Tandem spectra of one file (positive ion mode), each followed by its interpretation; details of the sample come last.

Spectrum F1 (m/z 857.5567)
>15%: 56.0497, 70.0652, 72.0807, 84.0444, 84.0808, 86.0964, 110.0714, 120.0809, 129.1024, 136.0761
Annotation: Low-mass fragments fit 86.0964 C5H12N+, 84.0808 C5H10N+, 70.0652 C4H8N+. Often a marker: 86.0964 (leucine or isoleucine immonium), 84.0808 (lysine or pipecolate immonium), 70.0652 (proline immonium); isomers are possible. Retention 5.2 min.

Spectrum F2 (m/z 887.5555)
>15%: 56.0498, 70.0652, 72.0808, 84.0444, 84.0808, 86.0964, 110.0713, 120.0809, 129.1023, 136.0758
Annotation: Low-mass fragments fit 86.0964 C5H12N+, 84.0808 C5H10N+, 70.0652 C4H8N+. Often a marker: 86.0964 (leucine or isoleucine immonium), 84.0808 (lysine or pipecolate immonium), 70.0652 (proline immonium); isomers are possible. Retention 4.9 min.

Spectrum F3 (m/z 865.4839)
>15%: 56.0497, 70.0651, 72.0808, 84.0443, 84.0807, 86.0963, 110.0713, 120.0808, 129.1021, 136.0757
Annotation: Low-mass fragments fit 86.0963 C5H12N+, 84.0807 C5H10N+, 70.0651 C4H8N+. Often a marker: 86.0963 (leucine or isoleucine immonium), 84.0807 (lysine or pipecolate immonium), 70.0651 (proline immonium); isomers are possible. Retention 5.2 min.

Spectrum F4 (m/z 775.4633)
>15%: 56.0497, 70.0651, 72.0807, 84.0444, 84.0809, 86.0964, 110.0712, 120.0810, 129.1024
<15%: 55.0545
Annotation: Low-mass fragments fit 86.0964 C5H12N+, 84.0809 C5H10N+, 70.0651 C4H8N+. Often a marker: 86.0964 (leucine or isoleucine immonium), 84.0809 (lysine or pipecolate immonium), 70.0651 (proline immonium); isomers are possible. Retention 5.0 min.

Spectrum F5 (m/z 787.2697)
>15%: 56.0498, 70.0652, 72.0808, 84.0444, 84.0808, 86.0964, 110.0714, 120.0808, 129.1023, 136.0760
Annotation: Low-mass fragments fit 86.0964 C5H12N+, 84.0808 C5H10N+, 70.0652 C4H8N+. Often a marker: 86.0964 (leucine or isoleucine immonium), 84.0808 (lysine or pipecolate immonium), 70.0652 (proline immonium); isomers are possible. Retention 5.0 min.

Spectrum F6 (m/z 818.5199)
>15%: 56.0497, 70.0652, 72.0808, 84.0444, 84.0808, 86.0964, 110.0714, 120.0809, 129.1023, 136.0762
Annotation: Low-mass fragments fit 86.0964 C5H12N+, 84.0808 C5H10N+, 70.0652 C4H8N+. Often a marker: 86.0964 (leucine or isoleucine immonium), 84.0808 (lysine or pipecolate immonium), 70.0652 (proline immonium); isomers are possible. Retention 5.0 min.

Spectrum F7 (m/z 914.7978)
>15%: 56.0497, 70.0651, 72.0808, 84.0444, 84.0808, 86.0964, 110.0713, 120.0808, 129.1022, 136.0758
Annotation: Low-mass fragments fit 86.0964 C5H12N+, 84.0808 C5H10N+, 70.0651 C4H8N+. Often a marker: 86.0964 (leucine or isoleucine immonium), 84.0808 (lysine or pipecolate immonium), 70.0651 (proline immonium); isomers are possible. Retention 5.2 min.

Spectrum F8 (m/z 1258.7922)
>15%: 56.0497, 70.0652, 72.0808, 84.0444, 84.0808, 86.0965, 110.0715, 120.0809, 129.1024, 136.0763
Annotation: Low-mass fragments fit 86.0965 C5H12N+, 84.0808 C5H10N+, 70.0652 C4H8N+. Often a marker: 86.0965 (leucine or isoleucine immonium), 84.0808 (lysine or pipecolate immonium), 70.0652 (proline immonium); isomers are possible. Retention 4.9 min.

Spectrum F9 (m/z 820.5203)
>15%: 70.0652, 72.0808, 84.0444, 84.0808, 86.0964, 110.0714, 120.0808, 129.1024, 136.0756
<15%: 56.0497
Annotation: Low-mass fragments fit 86.0964 C5H12N+, 84.0808 C5H10N+, 70.0652 C4H8N+. Often a marker: 86.0964 (leucine or isoleucine immonium), 84.0808 (lysine or pipecolate immonium), 70.0652 (proline immonium); isomers are possible. Retention 5.0 min.

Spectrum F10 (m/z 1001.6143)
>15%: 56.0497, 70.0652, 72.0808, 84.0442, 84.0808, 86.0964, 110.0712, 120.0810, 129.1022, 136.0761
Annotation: Low-mass fragments fit 86.0964 C5H12N+, 84.0808 C5H10N+, 70.0652 C4H8N+. Often a marker: 86.0964 (leucine or isoleucine immonium), 84.0808 (lysine or pipecolate immonium), 70.0652 (proline immonium); isomers are possible. Retention 5.2 min.

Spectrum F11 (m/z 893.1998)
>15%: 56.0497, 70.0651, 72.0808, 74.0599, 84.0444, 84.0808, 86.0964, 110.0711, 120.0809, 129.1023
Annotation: Low-mass fragments fit 86.0964 C5H12N+, 84.0808 C5H10N+, 70.0651 C4H8N+. Often a marker: 86.0964 (leucine or isoleucine immonium), 84.0808 (lysine or pipecolate immonium), 70.0651 (proline immonium); isomers are possible. Retention 5.2 min.

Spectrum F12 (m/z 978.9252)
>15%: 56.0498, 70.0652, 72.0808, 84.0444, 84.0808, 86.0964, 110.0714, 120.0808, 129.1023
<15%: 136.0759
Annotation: Low-mass fragments fit 86.0964 C5H12N+, 84.0808 C5H10N+, 70.0652 C4H8N+. Often a marker: 86.0964 (leucine or isoleucine immonium), 84.0808 (lysine or pipecolate immonium), 70.0652 (proline immonium); isomers are possible. Retention 5.1 min.

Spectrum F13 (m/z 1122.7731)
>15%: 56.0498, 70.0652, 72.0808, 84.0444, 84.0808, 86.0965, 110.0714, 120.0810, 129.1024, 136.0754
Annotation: Low-mass fragments fit 86.0965 C5H12N+, 84.0808 C5H10N+, 70.0652 C4H8N+. Often a marker: 86.0965 (leucine or isoleucine immonium), 84.0808 (lysine or pipecolate immonium), 70.0652 (proline immonium); isomers are possible. Retention 5.1 min.

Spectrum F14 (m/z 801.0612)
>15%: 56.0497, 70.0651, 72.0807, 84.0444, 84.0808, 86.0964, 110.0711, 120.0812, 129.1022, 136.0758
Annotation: Low-mass fragments fit 86.0964 C5H12N+, 84.0808 C5H10N+, 70.0651 C4H8N+. Often a marker: 86.0964 (leucine or isoleucine immonium), 84.0808 (lysine or pipecolate immonium), 70.0651 (proline immonium); isomers are possible. Retention 5.0 min.

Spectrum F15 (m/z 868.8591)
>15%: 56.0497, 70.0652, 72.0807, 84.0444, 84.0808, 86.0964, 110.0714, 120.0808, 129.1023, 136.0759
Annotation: Low-mass fragments fit 86.0964 C5H12N+, 84.0808 C5H10N+, 70.0652 C4H8N+. Often a marker: 86.0964 (leucine or isoleucine immonium), 84.0808 (lysine or pipecolate immonium), 70.0652 (proline immonium); isomers are possible. Retention 5.0 min.

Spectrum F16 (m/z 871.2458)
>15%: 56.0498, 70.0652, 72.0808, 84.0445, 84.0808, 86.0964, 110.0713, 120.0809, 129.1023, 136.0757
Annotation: Low-mass fragments fit 86.0964 C5H12N+, 84.0808 C5H10N+, 70.0652 C4H8N+. Often a marker: 86.0964 (leucine or isoleucine immonium), 84.0808 (lysine or pipecolate immonium), 70.0652 (proline immonium); isomers are possible. Retention 5.2 min.

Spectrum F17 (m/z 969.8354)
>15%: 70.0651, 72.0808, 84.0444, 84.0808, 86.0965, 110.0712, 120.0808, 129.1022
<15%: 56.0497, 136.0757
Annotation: Low-mass fragments fit 86.0965 C5H12N+, 84.0808 C5H10N+, 70.0651 C4H8N+. Often a marker: 86.0965 (leucine or isoleucine immonium), 84.0808 (lysine or pipecolate immonium), 70.0651 (proline immonium); isomers are possible. Retention 5.1 min.

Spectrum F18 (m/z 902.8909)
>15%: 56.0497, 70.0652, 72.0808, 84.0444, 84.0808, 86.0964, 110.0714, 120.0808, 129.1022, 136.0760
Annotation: Low-mass fragments fit 86.0964 C5H12N+, 84.0808 C5H10N+, 70.0652 C4H8N+. Often a marker: 86.0964 (leucine or isoleucine immonium), 84.0808 (lysine or pipecolate immonium), 70.0652 (proline immonium); isomers are possible. Retention 5.0 min.

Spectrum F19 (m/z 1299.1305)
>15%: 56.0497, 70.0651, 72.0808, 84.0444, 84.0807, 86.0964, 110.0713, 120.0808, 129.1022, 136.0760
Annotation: Low-mass fragments fit 86.0964 C5H12N+, 84.0807 C5H10N+, 70.0651 C4H8N+. Often a marker: 86.0964 (leucine or isoleucine immonium), 84.0807 (lysine or pipecolate immonium), 70.0651 (proline immonium); isomers are possible. Retention 4.9 min.

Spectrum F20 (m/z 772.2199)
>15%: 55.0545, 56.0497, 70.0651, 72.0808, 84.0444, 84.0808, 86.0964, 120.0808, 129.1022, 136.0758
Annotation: Low-mass fragments fit 86.0964 C5H12N+, 84.0808 C5H10N+, 70.0651 C4H8N+. Often a marker: 86.0964 (leucine or isoleucine immonium), 84.0808 (lysine or pipecolate immonium), 70.0651 (proline immonium); isomers are possible. Retention 4.9 min.

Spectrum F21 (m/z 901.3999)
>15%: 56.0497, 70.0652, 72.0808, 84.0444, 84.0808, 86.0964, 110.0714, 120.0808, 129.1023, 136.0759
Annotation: Low-mass fragments fit 86.0964 C5H12N+, 84.0808 C5H10N+, 70.0652 C4H8N+. Often a marker: 86.0964 (leucine or isoleucine immonium), 84.0808 (lysine or pipecolate immonium), 70.0652 (proline immonium); isomers are possible. Retention 4.9 min.

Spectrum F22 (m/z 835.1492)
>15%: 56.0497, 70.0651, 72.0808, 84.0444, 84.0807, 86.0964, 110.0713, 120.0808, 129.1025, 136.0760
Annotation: Low-mass fragments fit 86.0964 C5H12N+, 84.0807 C5H10N+, 70.0651 C4H8N+. Often a marker: 86.0964 (leucine or isoleucine immonium), 84.0807 (lysine or pipecolate immonium), 70.0651 (proline immonium); isomers are possible. Retention 5.0 min.

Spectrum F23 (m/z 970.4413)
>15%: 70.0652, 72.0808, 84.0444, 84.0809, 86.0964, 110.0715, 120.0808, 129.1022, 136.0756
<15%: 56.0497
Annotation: Low-mass fragments fit 86.0964 C5H12N+, 84.0809 C5H10N+, 70.0652 C4H8N+. Often a marker: 86.0964 (leucine or isoleucine immonium), 84.0809 (lysine or pipecolate immonium), 70.0652 (proline immonium); isomers are possible. Retention 4.9 min.

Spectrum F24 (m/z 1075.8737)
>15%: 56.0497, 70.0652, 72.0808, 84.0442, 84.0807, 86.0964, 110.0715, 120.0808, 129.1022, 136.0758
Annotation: Low-mass fragments fit 86.0964 C5H12N+, 84.0807 C5H10N+, 70.0652 C4H8N+. Often a marker: 86.0964 (leucine or isoleucine immonium), 84.0807 (lysine or pipecolate immonium), 70.0652 (proline immonium); isomers are possible. Retention 5.0 min.

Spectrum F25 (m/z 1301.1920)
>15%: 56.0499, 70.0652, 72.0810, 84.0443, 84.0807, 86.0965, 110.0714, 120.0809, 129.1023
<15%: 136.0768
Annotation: Low-mass fragments fit 86.0965 C5H12N+, 84.0807 C5H10N+, 70.0652 C4H8N+. Often a marker: 86.0965 (leucine or isoleucine immonium), 84.0807 (lysine or pipecolate immonium), 70.0652 (proline immonium); isomers are possible. Retention 4.9 min.

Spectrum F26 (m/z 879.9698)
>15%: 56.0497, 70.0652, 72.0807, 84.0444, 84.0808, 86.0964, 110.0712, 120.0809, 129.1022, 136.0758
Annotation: Low-mass fragments fit 86.0964 C5H12N+, 84.0808 C5H10N+, 70.0652 C4H8N+. Often a marker: 86.0964 (leucine or isoleucine immonium), 84.0808 (lysine or pipecolate immonium), 70.0652 (proline immonium); isomers are possible. Retention 5.1 min.

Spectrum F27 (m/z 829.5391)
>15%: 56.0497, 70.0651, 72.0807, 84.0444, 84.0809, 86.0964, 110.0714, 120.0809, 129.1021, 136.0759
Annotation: Low-mass fragments fit 86.0964 C5H12N+, 84.0809 C5H10N+, 70.0651 C4H8N+. Often a marker: 86.0964 (leucine or isoleucine immonium), 84.0809 (lysine or pipecolate immonium), 70.0651 (proline immonium); isomers are possible. Retention 5.2 min.

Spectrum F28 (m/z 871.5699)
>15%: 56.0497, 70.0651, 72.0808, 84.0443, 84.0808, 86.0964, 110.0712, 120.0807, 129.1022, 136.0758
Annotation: Low-mass fragments fit 86.0964 C5H12N+, 84.0808 C5H10N+, 70.0651 C4H8N+. Often a marker: 86.0964 (leucine or isoleucine immonium), 84.0808 (lysine or pipecolate immonium), 70.0651 (proline immonium); isomers are possible. Retention 5.0 min.

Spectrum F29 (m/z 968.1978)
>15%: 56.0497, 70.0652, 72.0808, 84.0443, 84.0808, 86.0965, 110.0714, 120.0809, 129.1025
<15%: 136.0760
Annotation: Low-mass fragments fit 86.0965 C5H12N+, 84.0808 C5H10N+, 70.0652 C4H8N+. Often a marker: 86.0965 (leucine or isoleucine immonium), 84.0808 (lysine or pipecolate immonium), 70.0652 (proline immonium); isomers are possible. Retention 4.9 min.

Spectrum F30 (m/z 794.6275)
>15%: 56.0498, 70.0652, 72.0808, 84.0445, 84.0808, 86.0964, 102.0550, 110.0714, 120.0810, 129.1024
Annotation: Low-mass fragments fit 86.0964 C5H12N+, 84.0808 C5H10N+, 70.0652 C4H8N+. Often a marker: 86.0964 (leucine or isoleucine immonium), 84.0808 (lysine or pipecolate immonium), 70.0652 (proline immonium); isomers are possible. Retention 5.0 min.

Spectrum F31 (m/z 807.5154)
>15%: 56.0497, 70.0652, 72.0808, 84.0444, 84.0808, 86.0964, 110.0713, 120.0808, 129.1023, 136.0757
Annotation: Low-mass fragments fit 86.0964 C5H12N+, 84.0808 C5H10N+, 70.0652 C4H8N+. Often a marker: 86.0964 (leucine or isoleucine immonium), 84.0808 (lysine or pipecolate immonium), 70.0652 (proline immonium); isomers are possible. Retention 5.2 min.

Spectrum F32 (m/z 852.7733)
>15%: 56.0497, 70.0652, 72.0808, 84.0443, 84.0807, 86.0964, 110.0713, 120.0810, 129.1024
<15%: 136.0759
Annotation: Low-mass fragments fit 86.0964 C5H12N+, 84.0807 C5H10N+, 70.0652 C4H8N+. Often a marker: 86.0964 (leucine or isoleucine immonium), 84.0807 (lysine or pipecolate immonium), 70.0652 (proline immonium); isomers are possible. Retention 5.1 min.

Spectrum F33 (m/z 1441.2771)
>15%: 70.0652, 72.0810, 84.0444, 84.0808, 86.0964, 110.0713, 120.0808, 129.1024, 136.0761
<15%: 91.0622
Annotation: Low-mass fragments fit 110.0713 C5H8N3+, 84.0808 C5H10N+, 70.0652 C4H8N+. Often a marker: 110.0713 (histidine immonium), 84.0808 (lysine or pipecolate immonium), 70.0652 (proline immonium); isomers are possible. Retention 4.9 min.

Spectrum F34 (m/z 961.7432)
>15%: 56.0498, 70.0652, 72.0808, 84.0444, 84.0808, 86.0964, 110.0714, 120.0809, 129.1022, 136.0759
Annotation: Low-mass fragments fit 86.0964 C5H12N+, 84.0808 C5H10N+, 70.0652 C4H8N+. Often a marker: 86.0964 (leucine or isoleucine immonium), 84.0808 (lysine or pipecolate immonium), 70.0652 (proline immonium); isomers are possible. Retention 5.2 min.

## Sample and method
Organism: Mus musculus
Mass spectrometer: Q Exactive
Study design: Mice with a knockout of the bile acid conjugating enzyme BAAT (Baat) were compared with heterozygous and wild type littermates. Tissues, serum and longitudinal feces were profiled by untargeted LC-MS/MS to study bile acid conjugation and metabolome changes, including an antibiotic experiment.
Extract: 70% methanol
Material: ileum
Title: BAAT knockout mouse metabolome
Tags: Mouse, bile acid, BAAT
Accession: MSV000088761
